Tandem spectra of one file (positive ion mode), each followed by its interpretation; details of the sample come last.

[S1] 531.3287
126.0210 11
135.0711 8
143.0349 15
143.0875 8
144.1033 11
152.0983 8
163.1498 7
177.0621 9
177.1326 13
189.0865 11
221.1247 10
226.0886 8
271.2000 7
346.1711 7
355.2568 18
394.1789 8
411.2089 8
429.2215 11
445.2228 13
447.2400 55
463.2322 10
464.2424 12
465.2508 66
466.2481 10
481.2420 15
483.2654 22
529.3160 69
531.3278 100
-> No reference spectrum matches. No confident formula. Low-mass fragments fit 144.1033 C7H14NO2+. Retention time: 5.3 min.

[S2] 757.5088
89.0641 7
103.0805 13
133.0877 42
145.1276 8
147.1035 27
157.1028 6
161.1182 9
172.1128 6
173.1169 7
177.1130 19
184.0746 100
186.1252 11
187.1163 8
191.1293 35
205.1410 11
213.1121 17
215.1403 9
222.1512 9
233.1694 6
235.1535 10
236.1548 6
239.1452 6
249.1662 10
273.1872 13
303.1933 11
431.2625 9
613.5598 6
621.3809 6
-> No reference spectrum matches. No confident formula. Low-mass fragments fit 172.1128 C12H14N+, 161.1182 C8H17O3+. Retention time: 9.5 min.

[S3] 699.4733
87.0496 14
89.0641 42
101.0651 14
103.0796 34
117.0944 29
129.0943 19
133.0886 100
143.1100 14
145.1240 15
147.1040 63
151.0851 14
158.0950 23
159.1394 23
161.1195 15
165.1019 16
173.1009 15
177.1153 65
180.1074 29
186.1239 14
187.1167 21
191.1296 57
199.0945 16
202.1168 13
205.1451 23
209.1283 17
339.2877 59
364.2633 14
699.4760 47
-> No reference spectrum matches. No confident formula. Low-mass fragments fit 159.1394 C9H19O2+. Retention time: 9.1 min.

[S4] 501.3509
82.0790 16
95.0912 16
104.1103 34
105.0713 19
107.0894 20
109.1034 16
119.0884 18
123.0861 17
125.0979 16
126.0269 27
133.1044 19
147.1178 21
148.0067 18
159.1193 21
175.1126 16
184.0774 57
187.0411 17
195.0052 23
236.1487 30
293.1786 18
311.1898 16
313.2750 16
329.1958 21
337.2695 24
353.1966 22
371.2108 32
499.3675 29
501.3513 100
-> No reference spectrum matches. No confident formula. Low-mass fragments fit 147.1178 C11H15+, 105.0713 C8H9+. Retention time: 6.8 min.

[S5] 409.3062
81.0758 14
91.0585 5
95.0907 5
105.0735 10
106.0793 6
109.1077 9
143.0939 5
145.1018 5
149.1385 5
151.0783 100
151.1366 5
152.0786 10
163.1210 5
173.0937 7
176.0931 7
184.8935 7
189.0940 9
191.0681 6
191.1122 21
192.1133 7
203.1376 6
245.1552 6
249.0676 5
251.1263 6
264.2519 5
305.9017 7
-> Ion formula probably C28H41O2+. A better scan would help confirm this. Some main peaks are unassigned, so the spectrum may be mixed. Retention time: 8.2 min.

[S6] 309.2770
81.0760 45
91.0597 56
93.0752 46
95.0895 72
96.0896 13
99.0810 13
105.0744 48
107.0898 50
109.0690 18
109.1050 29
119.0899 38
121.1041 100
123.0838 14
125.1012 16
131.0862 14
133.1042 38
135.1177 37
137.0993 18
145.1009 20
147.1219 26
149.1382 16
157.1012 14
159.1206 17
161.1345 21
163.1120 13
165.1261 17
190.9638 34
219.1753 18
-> Composition C20H37O2+; not identified further. Some main peaks are unassigned, so the spectrum may be mixed. Retention time: 7.6 min.

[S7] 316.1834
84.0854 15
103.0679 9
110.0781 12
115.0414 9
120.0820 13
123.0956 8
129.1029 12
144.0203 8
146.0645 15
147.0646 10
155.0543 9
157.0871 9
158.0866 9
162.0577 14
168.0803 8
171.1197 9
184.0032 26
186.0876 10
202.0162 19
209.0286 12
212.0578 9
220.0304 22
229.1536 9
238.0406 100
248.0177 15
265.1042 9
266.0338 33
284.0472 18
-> Ion formula probably C14H26N3O5+. This spectrum alone may not be enough to confirm it. Some main peaks are unassigned, so the spectrum may be mixed. Retention time: 3.1 min.

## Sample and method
Organism or sample type: Mus musculus
Instrument: maXis 4G
Study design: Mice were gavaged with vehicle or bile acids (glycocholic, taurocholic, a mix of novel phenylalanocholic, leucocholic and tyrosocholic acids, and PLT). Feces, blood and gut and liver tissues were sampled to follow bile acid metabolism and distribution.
Material: feces
Treatment: vehicle
Time: time point 1
Extract: methanol-water (7:3)
Data set: Bile acids gavage experiment
